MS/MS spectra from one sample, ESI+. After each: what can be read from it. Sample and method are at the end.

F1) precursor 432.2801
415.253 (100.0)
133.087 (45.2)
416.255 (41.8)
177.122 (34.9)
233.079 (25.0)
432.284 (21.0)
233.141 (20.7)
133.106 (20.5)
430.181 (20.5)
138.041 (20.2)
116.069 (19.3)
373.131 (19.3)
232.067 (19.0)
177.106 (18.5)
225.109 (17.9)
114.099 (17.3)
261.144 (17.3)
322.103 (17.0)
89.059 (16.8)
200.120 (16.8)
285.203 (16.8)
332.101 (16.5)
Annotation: Best ion formula, uncertain: C18H42NO10+. The call may need more than this one scan. Eluted at 131 s.

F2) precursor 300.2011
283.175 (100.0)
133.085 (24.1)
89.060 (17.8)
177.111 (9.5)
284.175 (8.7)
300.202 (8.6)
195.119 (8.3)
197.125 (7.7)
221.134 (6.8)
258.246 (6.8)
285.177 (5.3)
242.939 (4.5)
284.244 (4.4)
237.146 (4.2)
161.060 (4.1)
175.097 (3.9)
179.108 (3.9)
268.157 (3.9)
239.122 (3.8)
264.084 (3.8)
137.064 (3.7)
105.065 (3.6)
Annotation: Best ion formula, uncertain: C12H30NO7+. This ion alone may not settle the call. Eluted at 132 s.
Assigned peaks: 300.202 C12H30NO7+ (precursor) | 283.175 C12H27O7+ | 133.085 C6H13O3+ | 89.060 C4H9O2+

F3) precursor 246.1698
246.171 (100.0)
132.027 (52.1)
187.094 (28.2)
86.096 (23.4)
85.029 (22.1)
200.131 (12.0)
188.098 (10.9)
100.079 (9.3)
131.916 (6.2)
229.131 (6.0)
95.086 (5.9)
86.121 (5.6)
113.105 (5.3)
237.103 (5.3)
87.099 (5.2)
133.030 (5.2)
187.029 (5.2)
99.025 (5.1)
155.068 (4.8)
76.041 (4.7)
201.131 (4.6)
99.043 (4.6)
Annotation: Best ion formula, uncertain: C12H24NO4+. A better scan would help confirm this. Eluted at 132 s.

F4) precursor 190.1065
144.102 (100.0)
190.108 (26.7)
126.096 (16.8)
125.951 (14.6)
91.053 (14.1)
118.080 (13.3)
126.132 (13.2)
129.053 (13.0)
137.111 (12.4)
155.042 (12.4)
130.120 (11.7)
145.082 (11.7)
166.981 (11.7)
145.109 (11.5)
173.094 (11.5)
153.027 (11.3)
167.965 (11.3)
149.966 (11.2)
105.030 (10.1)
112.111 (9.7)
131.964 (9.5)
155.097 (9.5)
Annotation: Composition C8H16NO4+; not identified further. Some main peaks are unassigned, so the spectrum may be mixed. Eluted at 132 s.

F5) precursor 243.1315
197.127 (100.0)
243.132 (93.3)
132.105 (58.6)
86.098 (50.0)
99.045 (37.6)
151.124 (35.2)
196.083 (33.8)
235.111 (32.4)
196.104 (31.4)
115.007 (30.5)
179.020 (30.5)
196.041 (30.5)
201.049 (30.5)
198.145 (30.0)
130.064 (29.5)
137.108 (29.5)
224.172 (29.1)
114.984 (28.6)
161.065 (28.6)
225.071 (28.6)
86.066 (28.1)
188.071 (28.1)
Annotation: Best ion formula, uncertain: C11H19N2O4+. A better scan would help confirm this. Eluted at 132 s.

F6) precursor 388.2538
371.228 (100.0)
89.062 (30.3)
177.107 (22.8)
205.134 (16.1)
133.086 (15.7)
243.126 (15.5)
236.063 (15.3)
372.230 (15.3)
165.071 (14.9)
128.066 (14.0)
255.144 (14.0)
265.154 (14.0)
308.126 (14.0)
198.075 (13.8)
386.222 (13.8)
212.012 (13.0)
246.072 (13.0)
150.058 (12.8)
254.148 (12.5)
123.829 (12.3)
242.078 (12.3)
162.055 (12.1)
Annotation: Best ion formula, uncertain: C16H38NO9+. The call may need more than this one scan. Some main peaks are unassigned, so the spectrum may be mixed. Eluted at 132 s.

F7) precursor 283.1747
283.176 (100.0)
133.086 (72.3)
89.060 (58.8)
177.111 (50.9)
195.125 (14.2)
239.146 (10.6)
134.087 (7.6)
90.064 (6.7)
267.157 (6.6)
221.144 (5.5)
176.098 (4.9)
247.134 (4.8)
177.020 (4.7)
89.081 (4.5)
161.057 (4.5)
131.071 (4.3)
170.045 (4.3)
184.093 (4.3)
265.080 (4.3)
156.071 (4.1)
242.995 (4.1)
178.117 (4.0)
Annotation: [M+H]+ of C12H26O7; best candidate, uncertain: Hexaethylene glycol, OCCOCCOCCOCCOCCOCCO. A better scan would help confirm this. Eluted at 133 s.
Assigned peaks: 283.176 C12H27O7+ (precursor) | 177.111 C8H17O4+ | 133.086 C6H13O3+ | 89.060 C4H9O2+
Ranked candidates for C12H26O7 [M+H]+: Hexaethylene glycol, OCCOCCOCCOCCOCCOCCO, p=0.52 | not listed, p=0.48

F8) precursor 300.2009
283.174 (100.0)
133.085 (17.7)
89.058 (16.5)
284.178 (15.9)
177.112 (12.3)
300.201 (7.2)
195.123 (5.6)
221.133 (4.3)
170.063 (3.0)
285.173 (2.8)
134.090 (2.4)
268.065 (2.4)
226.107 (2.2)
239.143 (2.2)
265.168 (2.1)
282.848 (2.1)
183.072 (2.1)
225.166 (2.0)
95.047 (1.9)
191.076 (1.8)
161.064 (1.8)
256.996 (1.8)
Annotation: Best ion formula, uncertain: C12H30NO7+. This ion alone may not settle the call. Eluted at 133 s.
Assigned peaks: 300.201 C12H30NO7+ (precursor) | 283.174 C12H27O7+ | 195.123 C8H19O5+ | 133.085 C6H13O3+ | 89.058 C4H9O2+

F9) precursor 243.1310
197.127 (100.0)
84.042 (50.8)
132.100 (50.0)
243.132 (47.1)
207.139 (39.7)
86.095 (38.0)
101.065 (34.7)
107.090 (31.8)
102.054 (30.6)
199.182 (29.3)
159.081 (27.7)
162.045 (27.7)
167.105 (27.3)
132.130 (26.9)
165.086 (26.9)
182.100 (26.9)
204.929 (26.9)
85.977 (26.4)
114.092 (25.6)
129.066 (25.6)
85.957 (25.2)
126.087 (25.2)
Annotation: Losses from the precursor: CH2O2 to 197.127. Fragments with one fitting formula: 102.054 C4H8NO2+. Eluted at 133 s.

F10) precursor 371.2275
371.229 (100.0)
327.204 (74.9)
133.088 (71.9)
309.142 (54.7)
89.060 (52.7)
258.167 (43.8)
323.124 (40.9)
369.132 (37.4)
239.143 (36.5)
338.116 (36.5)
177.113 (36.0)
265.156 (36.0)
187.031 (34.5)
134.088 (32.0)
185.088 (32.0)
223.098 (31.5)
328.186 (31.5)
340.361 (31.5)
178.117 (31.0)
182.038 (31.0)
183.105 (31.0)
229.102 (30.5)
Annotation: Composition C16H35O9+; not identified further. A better scan would help confirm this. Some main peaks are unassigned, so the spectrum may be mixed. Eluted at 134 s.

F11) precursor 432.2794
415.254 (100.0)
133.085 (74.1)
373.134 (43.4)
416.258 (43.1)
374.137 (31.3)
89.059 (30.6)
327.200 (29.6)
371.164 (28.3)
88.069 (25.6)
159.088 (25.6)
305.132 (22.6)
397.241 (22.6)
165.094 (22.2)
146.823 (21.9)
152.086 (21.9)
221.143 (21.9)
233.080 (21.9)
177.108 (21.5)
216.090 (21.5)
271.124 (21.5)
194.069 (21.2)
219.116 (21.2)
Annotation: Losses from the precursor: NH3 to 415.254, H2O + NH3 to 397.241. Fragments with one fitting formula: 89.059 C4H9O2+. Commonly read as 89.059 (polyethylene glycol unit), though other structures fit. Eluted at 134 s.

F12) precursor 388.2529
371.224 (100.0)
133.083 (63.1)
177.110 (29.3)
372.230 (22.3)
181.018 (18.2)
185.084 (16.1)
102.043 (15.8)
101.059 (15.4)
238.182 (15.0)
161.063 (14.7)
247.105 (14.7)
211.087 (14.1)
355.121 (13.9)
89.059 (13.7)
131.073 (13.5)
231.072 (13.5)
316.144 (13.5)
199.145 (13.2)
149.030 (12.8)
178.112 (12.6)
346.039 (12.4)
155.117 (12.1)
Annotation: [M+NH4]+ of C16H34O9, probably Octaethylene glycol, OCCOCCOCCOCCOCCOCCOCCOCCO. Some main peaks are unassigned, so the spectrum may be mixed. Eluted at 134 s.

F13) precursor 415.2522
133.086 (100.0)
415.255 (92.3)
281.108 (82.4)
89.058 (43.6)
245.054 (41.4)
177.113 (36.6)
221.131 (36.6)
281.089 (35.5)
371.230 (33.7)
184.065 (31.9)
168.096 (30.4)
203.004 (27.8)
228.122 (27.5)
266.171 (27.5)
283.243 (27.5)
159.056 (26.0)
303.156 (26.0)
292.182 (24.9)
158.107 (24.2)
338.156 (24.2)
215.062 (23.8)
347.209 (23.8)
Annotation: Composition C18H39O10+; not identified further. A better scan would help confirm this. Some main peaks are unassigned, so the spectrum may be mixed. Eluted at 134 s.

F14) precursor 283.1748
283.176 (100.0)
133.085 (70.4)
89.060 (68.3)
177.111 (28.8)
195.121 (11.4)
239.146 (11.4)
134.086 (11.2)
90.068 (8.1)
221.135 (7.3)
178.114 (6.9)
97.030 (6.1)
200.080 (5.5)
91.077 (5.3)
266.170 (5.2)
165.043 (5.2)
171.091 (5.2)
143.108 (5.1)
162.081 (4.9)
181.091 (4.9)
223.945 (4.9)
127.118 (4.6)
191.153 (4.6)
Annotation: [M+H]+ of C12H26O7; best candidate, uncertain: Hexaethylene glycol, OCCOCCOCCOCCOCCOCCO. A better scan would help confirm this. Eluted at 135 s.
Assigned peaks: 283.176 C12H27O7+ (precursor) | 177.111 C8H17O4+ | 133.085 C6H13O3+ | 89.060 C4H9O2+
Ranked candidates for C12H26O7 [M+H]+: Hexaethylene glycol, OCCOCCOCCOCCOCCOCCO, p=0.52 | not listed, p=0.48

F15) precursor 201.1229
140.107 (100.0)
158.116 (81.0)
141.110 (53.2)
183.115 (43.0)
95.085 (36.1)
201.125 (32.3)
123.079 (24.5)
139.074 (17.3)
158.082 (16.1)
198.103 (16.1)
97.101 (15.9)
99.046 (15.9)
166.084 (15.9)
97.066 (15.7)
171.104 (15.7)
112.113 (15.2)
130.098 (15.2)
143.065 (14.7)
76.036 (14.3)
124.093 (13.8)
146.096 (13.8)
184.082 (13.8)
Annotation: Likely formula C9H16N2O3 ([M+H]+, ion C9H17N2O3+). Eluted at 135 s.

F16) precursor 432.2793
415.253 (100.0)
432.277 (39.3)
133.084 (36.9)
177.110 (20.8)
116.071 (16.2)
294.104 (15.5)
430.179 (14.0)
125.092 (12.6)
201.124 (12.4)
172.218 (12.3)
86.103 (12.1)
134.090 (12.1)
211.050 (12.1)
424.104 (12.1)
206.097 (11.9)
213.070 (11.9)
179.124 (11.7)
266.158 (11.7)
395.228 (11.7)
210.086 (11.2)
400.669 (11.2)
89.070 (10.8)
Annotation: Best ion formula, uncertain: C18H42NO10+. This ion alone may not settle the call. Eluted at 135 s.

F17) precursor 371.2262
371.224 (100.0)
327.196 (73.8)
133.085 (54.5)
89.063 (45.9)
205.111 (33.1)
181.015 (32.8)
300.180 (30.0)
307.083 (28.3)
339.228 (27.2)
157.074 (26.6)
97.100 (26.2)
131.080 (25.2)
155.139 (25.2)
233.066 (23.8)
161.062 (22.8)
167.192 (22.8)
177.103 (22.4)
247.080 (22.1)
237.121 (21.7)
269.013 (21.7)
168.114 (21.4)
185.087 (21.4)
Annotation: Composition C16H35O9+; not identified further. A better scan would help confirm this. Some main peaks are unassigned, so the spectrum may be mixed. Eluted at 135 s.

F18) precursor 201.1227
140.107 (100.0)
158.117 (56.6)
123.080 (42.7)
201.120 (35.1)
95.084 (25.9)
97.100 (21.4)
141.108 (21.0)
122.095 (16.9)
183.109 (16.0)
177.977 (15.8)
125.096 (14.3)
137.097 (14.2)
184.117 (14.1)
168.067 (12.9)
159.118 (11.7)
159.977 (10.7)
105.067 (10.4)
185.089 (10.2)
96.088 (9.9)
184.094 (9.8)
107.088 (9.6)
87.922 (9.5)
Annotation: Likely formula C9H16N2O3 ([M+H]+, ion C9H17N2O3+). Eluted at 136 s.
Assigned peaks: 158.117 C8H16NO2+ | 140.107 C8H14NO+ | 125.096 C8H13O+ | 123.080 C8H11O+ | 95.084 C7H11+

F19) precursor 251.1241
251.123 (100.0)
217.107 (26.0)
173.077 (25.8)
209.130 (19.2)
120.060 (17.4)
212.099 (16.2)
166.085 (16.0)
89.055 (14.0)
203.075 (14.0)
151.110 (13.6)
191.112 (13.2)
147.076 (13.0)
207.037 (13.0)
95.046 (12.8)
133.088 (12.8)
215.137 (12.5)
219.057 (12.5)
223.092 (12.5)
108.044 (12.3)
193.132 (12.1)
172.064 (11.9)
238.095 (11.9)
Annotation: Best ion formula, uncertain: C12H20NaO4+. This ion alone may not settle the call. Some main peaks are unassigned, so the spectrum may be mixed. Eluted at 136 s.

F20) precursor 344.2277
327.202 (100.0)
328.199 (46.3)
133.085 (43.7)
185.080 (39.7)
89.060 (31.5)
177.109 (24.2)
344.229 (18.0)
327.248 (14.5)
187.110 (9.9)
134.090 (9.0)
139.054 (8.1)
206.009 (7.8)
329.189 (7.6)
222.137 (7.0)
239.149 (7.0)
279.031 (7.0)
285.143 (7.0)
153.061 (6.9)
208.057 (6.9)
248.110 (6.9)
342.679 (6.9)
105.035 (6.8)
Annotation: [M+NH4]+ of C14H30O8, probably heptaethylene glycol, OCCOCCOCCOCCOCCOCCOCCO. A better scan would help confirm this. Eluted at 137 s.
Assigned peaks: 344.229 C14H34NO8+ (precursor) | 327.202 C14H31O8+ | 239.149 C10H23O6+ (piece *OCCOCCOCCOCCOCCO) | 187.110 C13H15O+ | 185.080 C9H13O4+ | 139.054 C11H7+ | 133.085 C6H13O3+ (piece *CCOCCOCCO) | 89.060 C4H9O2+ (piece *CCOCCO)
Ranked candidates for C14H30O8 [M+NH4]+: heptaethylene glycol, OCCOCCOCCOCCOCCOCCOCCO, p=0.80 | not listed, p=0.20

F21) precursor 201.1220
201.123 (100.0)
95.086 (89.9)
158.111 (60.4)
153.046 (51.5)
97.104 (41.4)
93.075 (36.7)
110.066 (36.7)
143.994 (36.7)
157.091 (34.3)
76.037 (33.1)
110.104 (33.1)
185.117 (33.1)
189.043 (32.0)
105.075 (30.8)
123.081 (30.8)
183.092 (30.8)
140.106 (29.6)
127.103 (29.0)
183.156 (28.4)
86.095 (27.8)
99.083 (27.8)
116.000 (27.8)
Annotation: Composition C9H17N2O3+; not identified further. A better scan would help confirm this. Some main peaks are unassigned, so the spectrum may be mixed. Eluted at 138 s.

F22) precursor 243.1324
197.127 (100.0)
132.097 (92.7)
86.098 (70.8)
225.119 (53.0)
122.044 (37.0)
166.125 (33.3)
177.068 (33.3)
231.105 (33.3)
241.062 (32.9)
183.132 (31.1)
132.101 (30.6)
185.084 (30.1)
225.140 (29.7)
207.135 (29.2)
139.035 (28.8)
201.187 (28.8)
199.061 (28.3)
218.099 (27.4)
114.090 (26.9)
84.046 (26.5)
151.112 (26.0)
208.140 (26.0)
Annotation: Losses from the precursor: CH2O2 to 197.127, C5H7NO3 to 114.090. Eluted at 138 s.

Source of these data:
Organism or sample type: Homo sapiens
Acquired on: maXis
Extract: ethanol-water (1:1)
Material: skin swab, pinky finger
Method: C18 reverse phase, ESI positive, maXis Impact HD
Clinical group: healthy
Title: Forensic study, swabs of hands and objects, 80 volunteers.
Accession: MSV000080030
